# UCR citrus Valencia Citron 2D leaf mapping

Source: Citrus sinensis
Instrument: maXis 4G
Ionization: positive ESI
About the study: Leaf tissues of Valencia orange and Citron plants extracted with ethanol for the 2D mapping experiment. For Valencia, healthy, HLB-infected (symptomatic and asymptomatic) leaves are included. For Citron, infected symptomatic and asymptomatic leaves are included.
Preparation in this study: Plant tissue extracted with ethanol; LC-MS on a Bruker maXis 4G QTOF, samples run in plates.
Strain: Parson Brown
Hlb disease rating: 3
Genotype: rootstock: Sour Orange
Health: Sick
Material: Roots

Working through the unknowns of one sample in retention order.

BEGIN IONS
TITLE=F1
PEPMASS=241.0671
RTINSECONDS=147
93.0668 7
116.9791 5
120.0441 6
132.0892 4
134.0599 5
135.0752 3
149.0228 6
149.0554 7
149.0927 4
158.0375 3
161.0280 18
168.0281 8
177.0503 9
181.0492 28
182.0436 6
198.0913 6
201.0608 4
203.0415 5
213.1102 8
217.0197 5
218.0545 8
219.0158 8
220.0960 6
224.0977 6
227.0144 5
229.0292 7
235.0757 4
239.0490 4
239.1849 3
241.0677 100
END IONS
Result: Best ion formula, uncertain: C9H14NaO6+.

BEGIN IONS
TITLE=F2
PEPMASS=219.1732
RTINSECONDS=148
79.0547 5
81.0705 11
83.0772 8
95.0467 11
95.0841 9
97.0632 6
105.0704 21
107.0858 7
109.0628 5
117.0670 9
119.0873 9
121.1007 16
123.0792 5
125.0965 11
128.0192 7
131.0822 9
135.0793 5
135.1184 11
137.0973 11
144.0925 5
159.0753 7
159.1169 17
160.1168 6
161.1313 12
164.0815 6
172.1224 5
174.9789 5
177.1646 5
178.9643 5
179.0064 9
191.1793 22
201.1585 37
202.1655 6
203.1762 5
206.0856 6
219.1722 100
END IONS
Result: Composition C15H23O+; not identified further.

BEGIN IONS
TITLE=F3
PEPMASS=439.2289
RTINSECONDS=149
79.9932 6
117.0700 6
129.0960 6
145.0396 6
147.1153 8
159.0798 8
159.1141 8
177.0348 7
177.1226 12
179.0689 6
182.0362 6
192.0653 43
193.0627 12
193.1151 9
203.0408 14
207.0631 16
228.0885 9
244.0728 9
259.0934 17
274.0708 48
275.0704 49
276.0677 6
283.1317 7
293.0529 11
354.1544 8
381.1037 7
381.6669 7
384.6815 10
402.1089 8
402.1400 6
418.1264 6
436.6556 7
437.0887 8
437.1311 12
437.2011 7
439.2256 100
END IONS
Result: Best ion formula, uncertain: C21H36NaO8+. This scan alone may not settle the call.

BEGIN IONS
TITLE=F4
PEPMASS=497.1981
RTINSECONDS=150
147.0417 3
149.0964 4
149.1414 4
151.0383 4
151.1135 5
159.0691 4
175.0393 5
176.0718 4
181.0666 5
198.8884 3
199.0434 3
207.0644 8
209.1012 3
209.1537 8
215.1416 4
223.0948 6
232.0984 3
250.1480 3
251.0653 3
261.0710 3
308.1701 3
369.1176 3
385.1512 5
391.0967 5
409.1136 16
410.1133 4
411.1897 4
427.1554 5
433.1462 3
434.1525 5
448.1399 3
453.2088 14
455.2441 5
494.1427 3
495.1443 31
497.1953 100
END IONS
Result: Best ion formula, uncertain: C22H34NaO11+. Another ion of the same compound would help confirm this.

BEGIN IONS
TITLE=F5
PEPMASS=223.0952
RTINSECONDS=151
121.0263 100 C7H5O2+
122.0306 17
161.0959 3
162.0308 4
181.0187 3
190.0230 5
207.0472 3
223.0939 83 precursor
END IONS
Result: C12H15O4+; most likely C12H14O4 as [M+H]+. No structure assigned. Likely class: Benzene and substituted derivatives. This scan alone may not settle the call. Confidence 0.91.

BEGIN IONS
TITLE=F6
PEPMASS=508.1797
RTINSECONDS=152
97.0284 2
130.0651 4 C9H8N+
145.0511 2
158.0589 4 C10H8NO+
161.0594 6 C10H9O2+
161.0976 2
188.0691 32 C11H10NO2+
189.0739 5
191.0686 2
200.0699 4 C12H10NO2+
210.0889 8 C14H12NO+
211.0963 2
212.0688 3 C13H10NO2+
213.0834 2
223.0948 10 C12H15O4+
225.1491 2
242.1160 56 C15H16NO2+
243.1193 10
245.0802 3 C14H13O4+
260.1259 35 C15H18NO3+
261.1293 6
367.1366 2
375.1780 6 C21H27O6+
385.1458 4 C18H25O9+
397.1592 3 C23H25O6+
415.1717 2 C23H27O7+
425.1942 10
426.1947 2
427.2133 2
464.1884 2
471.1991 21
472.2037 4
493.1281 2
493.1807 2
506.2328 2
508.1805 100 precursor
END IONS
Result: C24H30NO11+; most likely C24H29NO11 as [M+H]+. No structure assigned. Likely class: Quinolines and derivatives. Confidence 0.87.

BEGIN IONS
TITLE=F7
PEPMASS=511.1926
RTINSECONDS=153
95.0482 2 C6H7O+
97.0261 1 C3H6NaO2+
131.0844 2 C10H11+
134.0599 5
145.0623 1 C8H10NaO+
145.1009 2 C11H13+
167.0894 1 C6H15O5+
171.0795 1 C12H11O+
175.1112 3 C12H15O+
185.0916 2 C11H14NaO+
188.0702 4
210.0915 1
227.1530 1
242.1161 12
243.1203 3
245.0769 2 C12H14NaO4+
247.0944 2
260.1247 4
337.1776 2
353.1718 2
383.1872 1
397.1592 11
415.1686 7 C21H28NaO7+
416.1774 2
425.1974 2
427.2129 2
449.1888 1 C25H30NaO6+
467.2001 6 C25H32NaO7+
471.1976 12
473.2116 3
493.1214 1
493.1827 5 C26H30NaO8+
508.1776 10
508.6881 2
509.1847 3
511.1927 100 precursor
END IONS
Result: Best ion formula, uncertain: C26H32NaO9+. This scan alone may not settle the call. Confidence 0.77.

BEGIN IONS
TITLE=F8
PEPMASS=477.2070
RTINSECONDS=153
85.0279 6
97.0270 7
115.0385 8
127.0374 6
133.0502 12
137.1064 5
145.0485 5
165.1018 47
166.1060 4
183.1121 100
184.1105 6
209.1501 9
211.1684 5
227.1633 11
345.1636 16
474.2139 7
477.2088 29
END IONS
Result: Losses from the precursor: C5H8O4 to 345.1636. Low-mass fragments fit 115.0385 C5H7O3+, 85.0279 C4H5O2+. Ranked ion formulas (unconfirmed): C20H33N2O11+ (score 0.08, explains 91%).

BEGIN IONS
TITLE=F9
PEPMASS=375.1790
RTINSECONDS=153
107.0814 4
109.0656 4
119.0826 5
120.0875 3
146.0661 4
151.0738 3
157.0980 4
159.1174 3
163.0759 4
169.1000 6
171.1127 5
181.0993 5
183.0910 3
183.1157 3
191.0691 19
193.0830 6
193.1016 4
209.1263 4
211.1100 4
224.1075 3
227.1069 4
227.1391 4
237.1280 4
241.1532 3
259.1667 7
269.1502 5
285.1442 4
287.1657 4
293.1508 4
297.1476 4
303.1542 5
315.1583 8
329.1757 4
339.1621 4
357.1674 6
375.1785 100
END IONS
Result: Tentatively COC1=C(C)C2=CC(=O)OC3CC4C(C)CC(O)C(=O)C4(C)C(C1=O)C23C (C21H26O6, [M+H]+).

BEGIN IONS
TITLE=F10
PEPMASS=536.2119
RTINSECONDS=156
105.0333 25 C7H5O+
121.0996 3
133.0505 4
181.0533 5
192.0628 4
224.0225 3
224.1062 100 C15H14NO+
225.1067 15
227.0869 3
242.1177 59 C15H16NO2+
243.1207 11
245.0794 6 C14H13O4+
533.1781 6
END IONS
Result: Best ion formula, uncertain: C26H34NO11+. Confidence 0.68.

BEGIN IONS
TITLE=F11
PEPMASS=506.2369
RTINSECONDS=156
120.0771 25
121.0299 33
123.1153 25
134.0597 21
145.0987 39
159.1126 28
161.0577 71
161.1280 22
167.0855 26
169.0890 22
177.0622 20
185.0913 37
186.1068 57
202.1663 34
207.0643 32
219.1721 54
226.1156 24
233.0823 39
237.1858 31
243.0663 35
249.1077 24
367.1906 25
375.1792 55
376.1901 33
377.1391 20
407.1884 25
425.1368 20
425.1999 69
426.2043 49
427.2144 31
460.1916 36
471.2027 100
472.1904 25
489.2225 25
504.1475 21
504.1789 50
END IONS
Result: Best ion formula, uncertain: C26H36NO9+. This scan alone may not settle the call.

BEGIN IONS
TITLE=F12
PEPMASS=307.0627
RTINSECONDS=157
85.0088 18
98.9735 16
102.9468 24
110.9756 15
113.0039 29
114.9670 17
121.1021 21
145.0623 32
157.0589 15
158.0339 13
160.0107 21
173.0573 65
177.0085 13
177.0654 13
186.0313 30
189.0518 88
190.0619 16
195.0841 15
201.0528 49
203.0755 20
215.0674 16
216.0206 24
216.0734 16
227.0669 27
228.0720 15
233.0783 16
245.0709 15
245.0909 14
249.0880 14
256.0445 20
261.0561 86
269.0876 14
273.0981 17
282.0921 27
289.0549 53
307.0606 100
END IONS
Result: Composition C15H15O5S+; not identified further. This scan alone may not settle the call.

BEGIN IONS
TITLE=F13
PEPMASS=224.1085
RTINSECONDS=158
83.0485 4 C5H7O+
93.0685 5 C7H9+
95.0852 4
97.0265 4
97.9683 3
105.0276 6
109.0281 3
116.0478 8 C8H6N+
121.0648 65 C8H9O+
122.0679 6
123.0764 4
132.0430 3
134.0260 4
134.0600 100 C8H8NO+
135.0612 10
152.0660 6
152.1042 13
176.9753 3
199.9939 11
204.9873 3
207.9823 3
216.1002 5
217.0082 4
224.1113 38 precursor
END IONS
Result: C12H18NOS+; most likely C12H17NOS as [M+H]+. No structure assigned. This scan alone may not settle the call. Confidence 0.78.

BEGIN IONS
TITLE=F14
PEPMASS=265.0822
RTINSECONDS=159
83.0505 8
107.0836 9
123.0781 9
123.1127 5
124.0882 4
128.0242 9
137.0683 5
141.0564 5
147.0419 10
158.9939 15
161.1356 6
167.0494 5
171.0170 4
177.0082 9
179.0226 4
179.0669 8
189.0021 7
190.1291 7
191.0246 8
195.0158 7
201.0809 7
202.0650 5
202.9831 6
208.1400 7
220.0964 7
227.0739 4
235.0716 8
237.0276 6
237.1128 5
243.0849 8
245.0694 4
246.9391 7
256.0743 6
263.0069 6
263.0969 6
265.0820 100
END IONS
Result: Composition C15H14NaO3+; not identified further. Another ion of the same compound would help confirm this.

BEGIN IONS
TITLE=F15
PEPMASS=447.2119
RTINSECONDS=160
121.0232 4 C2H5N2O4+
121.0658 19
127.0362 12
134.0594 91 C8H8NO+
135.0617 11
145.0461 5
152.1039 15
161.1283 7 C7H17N2O2+
163.0746 6 C10H11O2+
168.0902 4
181.0824 4
183.0801 5 C13H11O+
187.0748 6 C12H11O2+
187.1471 5 C14H19+
218.1385 4 C10H20NO4+
237.0409 4
241.1085 4
265.0627 5
266.1504 4 C18H20NO+
270.0478 4
283.0461 6
285.1769 4 C14H25N2O4+
287.1794 4 C22H23+
293.0722 4
296.1150 6
297.1188 5
355.1893 5 C22H27O4+
365.0895 4
373.1629 5 C21H25O6+
407.1340 5
411.2058 6
433.1682 7
435.1050 4
445.1913 4
445.2484 6
447.2121 100 precursor
END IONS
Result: C23H31N2O7+; most likely C23H30N2O7 as [M+H]+. No structure assigned. Likely class: Benzene and substituted derivatives. This scan alone may not settle the call. Confidence 0.90.
Possible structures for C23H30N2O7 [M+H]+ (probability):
  CNCCc1ccc(OC2OC(COC(=O)c3ccccc3NC)C(O)C(O)C2O)cc1 (in silico) (0.16)
  something else (0.84)

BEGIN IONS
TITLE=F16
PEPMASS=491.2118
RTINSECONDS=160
85.0278 9 C4H5O2+
87.0092 5
97.0274 5 C5H5O2+
105.0144 9
109.0269 5 C6H5O2+
123.0784 6 C8H11O+
127.0399 14
145.0494 15 C6H9O4+
147.1146 4
161.0560 5
165.1053 4
179.1427 7 C12H19O+
183.1127 6
189.0507 5
203.0689 3
207.1369 41 C13H19O2+
208.1466 3
213.0328 7
224.1023 4
225.1485 100 C13H21O3+
226.1520 14
227.0669 3
231.0494 11 C9H11O7+
243.1584 44 C13H23O4+
244.1568 3
245.0786 37 C14H13O4+
249.0565 4
291.1595 5
305.1820 3
326.1012 14
327.1093 5
333.1672 7 C19H25O5+
455.1942 5
488.2077 4
489.1619 5
489.2058 10
END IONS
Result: C22H35O12+; most likely C22H34O12 as [M+H]+. No structure assigned. Confidence 0.85.
